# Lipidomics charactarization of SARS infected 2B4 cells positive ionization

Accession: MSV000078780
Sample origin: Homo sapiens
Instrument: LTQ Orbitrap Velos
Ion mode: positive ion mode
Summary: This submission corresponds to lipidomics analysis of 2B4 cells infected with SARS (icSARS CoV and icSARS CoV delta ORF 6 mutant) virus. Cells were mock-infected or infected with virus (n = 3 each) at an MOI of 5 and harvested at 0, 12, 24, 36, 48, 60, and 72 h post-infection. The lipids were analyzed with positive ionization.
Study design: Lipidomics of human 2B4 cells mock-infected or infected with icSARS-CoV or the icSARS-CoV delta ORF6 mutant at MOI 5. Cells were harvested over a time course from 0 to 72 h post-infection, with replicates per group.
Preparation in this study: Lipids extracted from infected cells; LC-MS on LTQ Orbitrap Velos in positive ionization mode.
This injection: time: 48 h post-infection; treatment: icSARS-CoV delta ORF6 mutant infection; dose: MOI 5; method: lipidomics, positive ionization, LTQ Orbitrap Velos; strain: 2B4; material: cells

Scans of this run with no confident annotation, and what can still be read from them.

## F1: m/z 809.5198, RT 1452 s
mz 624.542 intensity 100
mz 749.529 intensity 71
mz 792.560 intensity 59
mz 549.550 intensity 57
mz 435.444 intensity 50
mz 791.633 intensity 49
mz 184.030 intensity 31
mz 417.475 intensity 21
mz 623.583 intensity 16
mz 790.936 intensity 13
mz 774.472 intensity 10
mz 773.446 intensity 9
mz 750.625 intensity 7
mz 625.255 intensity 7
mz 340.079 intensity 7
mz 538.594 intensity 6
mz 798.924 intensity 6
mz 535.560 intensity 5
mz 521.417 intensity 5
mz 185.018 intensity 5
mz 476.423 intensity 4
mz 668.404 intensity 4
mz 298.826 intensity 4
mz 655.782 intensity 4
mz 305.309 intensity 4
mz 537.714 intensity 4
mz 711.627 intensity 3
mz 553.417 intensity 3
Ion formula probably C41H78O13P+. This scan alone may not settle the call.

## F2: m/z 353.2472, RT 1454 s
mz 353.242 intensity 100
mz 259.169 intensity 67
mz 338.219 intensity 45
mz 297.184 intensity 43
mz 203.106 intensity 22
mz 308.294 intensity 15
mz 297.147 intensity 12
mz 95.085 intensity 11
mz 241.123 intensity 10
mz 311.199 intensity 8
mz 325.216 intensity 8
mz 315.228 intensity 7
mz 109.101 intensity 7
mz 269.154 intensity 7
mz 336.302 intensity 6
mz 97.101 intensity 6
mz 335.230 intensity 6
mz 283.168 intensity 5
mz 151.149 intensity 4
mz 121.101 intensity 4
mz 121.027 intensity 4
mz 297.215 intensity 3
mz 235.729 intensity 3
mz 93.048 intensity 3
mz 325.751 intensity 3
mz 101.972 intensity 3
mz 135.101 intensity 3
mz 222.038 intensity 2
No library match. No formula scored well. Neutral losses: C2H4 to 325.216, C4H8 to 297.184. Small ions: 151.149 C11H19+, 121.101 C9H13+, 109.101 C8H13+, 97.101 C7H13+, 95.085 C7H11+.

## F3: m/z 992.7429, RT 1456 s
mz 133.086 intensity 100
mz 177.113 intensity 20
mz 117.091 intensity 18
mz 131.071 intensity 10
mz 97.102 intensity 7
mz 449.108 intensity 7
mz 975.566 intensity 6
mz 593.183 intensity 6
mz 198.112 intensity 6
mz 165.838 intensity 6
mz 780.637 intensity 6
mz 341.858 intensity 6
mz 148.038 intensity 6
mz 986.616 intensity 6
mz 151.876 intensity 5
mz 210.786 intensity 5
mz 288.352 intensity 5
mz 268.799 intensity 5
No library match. No formula scored well. Small ions: 131.071 C6H11O3+, 117.091 C6H13O2+, 97.102 C7H13+.

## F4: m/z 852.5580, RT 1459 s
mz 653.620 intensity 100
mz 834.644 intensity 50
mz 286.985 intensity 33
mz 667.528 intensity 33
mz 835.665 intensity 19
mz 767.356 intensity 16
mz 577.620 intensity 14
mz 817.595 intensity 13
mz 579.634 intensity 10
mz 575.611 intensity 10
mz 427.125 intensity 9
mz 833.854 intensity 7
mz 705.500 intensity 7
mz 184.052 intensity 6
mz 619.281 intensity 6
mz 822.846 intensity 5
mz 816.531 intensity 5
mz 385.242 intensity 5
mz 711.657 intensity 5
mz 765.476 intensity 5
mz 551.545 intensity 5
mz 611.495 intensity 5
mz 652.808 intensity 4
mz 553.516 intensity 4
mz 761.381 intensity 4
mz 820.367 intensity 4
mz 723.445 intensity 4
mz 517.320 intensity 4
Ion formula probably C43H83NO13P+. This scan alone may not settle the call.

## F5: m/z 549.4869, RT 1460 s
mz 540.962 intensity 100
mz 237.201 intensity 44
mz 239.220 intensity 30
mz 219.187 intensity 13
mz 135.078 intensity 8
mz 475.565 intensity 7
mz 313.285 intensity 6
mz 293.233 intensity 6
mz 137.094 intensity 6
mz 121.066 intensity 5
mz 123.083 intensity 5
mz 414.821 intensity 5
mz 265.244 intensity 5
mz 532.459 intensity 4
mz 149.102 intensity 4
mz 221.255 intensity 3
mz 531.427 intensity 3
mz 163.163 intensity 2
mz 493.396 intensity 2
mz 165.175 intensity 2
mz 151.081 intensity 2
Composition C35H65O4+; not identified further. This scan alone may not settle the call. Much of the strong signal is not assigned to this ion.

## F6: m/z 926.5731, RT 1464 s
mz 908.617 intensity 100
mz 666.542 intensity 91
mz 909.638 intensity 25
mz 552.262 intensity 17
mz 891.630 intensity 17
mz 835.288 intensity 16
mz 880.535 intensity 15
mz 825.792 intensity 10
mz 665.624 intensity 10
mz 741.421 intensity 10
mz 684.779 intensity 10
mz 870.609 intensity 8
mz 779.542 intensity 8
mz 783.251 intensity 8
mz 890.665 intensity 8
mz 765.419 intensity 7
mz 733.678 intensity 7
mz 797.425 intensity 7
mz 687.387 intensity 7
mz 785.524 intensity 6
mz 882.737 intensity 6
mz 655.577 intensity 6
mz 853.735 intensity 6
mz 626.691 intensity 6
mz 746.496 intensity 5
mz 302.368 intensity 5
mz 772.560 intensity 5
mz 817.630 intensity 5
Ion formula probably C49H85NO13P+. This ion alone may not settle the call.

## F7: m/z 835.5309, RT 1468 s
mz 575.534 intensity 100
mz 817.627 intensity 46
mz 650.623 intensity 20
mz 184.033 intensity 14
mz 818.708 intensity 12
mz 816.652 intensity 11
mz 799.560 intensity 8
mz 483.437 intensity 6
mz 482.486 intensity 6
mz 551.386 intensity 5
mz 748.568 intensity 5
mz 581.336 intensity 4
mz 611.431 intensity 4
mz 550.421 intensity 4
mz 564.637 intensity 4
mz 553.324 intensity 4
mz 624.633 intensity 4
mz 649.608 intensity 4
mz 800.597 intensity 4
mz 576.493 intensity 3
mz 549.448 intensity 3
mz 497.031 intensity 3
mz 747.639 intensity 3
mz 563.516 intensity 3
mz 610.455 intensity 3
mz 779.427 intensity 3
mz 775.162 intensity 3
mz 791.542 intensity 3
Ion formula probably C48H76NaO10+.

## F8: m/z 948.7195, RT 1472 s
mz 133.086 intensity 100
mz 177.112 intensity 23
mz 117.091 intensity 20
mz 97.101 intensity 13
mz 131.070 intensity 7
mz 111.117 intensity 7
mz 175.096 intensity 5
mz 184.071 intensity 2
[M+NH4]+ of C48H98O16; a weak lead is CCCCCCCCCCCCCCCCCCOCCOCCOCCOCCOCCOCCOCCOCCOCCOCCOCCOCCOCCOCCOCCO or something close to it. Class: Organooxygen compounds.
Possible structures for C48H98O16 [M+NH4]+ (probability): CCCCCCCCCCCCCCCCCCOCCOCCOCCOCCOCCOCCOCCOCCOCCOCCOCCOCCOCCOCCOCCO 0.62; none of these 0.38

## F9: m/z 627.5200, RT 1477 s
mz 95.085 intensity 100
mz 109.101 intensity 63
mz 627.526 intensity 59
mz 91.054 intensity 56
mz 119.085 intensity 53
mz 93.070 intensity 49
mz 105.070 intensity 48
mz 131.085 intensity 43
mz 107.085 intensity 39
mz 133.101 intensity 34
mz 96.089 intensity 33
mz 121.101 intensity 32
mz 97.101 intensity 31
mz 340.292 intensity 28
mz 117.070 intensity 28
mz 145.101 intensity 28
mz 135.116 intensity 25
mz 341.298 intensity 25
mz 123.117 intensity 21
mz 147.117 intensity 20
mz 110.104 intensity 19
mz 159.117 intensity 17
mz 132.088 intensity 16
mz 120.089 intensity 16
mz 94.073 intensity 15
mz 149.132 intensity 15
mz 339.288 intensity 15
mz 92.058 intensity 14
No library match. Candidate ion formulas, none certain: C37H71O7+ (83% of fragment height). Small ions: 119.085 C9H11+, 109.101 C8H13+, 95.085 C7H11+, 93.070 C7H9+, 91.054 C7H7+. Commonly read as 91.054 (benzyl or tropylium), though other structures fit.

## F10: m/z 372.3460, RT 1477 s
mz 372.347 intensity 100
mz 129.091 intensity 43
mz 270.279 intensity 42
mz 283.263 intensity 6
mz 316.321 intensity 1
Ion formula probably C22H46NO3+.

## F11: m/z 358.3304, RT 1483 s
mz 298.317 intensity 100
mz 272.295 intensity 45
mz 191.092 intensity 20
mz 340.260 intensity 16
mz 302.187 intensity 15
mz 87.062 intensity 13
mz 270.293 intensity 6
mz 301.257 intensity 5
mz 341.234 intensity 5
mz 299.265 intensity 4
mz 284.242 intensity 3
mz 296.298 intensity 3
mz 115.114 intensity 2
Ion formula probably C21H44NO3+. This scan alone may not settle the call. Much of the strong signal is not assigned to this ion.

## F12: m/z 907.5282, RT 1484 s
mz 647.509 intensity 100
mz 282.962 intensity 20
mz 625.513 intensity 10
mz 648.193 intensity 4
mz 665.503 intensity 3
Likely the lipid PI 40:8 (C49H79O13P, [M+H]+). This scan alone may not settle the call.

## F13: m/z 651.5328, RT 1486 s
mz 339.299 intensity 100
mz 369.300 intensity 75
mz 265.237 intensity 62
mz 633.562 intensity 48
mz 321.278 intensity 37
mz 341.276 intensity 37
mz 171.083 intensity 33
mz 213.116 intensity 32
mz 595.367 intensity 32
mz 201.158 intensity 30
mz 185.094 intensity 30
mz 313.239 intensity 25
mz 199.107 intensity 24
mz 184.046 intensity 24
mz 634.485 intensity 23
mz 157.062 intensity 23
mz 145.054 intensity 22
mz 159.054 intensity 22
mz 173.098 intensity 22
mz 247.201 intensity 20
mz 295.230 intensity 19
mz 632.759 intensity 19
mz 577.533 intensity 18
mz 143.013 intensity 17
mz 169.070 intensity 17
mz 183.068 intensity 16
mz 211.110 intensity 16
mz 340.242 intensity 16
Composition C43H71O4+; not identified further. This scan alone may not settle the call. Much of the strong signal is not assigned to this ion.

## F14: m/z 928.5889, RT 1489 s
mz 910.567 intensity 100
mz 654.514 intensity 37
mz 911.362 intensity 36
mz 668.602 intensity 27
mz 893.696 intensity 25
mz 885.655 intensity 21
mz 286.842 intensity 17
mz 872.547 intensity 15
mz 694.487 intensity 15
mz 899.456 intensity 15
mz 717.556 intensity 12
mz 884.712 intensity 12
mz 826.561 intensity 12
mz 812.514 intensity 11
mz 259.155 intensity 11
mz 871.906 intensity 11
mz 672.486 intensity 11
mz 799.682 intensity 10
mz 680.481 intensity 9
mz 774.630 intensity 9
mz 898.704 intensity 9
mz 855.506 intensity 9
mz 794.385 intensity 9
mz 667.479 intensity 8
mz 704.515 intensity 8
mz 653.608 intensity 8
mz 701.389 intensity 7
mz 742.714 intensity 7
Ion formula probably C49H87NO13P+. This scan alone may not settle the call.

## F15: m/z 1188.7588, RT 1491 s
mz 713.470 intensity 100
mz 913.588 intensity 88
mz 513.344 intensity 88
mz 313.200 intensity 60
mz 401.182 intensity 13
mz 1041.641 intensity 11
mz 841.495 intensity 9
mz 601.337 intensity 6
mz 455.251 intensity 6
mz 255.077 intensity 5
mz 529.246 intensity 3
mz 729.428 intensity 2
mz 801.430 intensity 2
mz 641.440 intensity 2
Ion formula probably C63H106N5O16+. This scan alone may not settle the call.
